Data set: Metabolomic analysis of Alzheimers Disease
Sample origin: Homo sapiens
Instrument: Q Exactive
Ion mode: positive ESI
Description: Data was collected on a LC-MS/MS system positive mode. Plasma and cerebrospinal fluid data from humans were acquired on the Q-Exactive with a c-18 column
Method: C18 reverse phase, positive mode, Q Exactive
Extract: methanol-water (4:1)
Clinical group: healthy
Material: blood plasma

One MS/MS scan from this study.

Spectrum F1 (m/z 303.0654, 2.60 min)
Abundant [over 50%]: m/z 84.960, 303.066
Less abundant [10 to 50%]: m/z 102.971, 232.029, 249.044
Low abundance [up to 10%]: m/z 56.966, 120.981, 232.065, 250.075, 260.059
Likely calcium adduct ion: CaC13H15N2O4+.
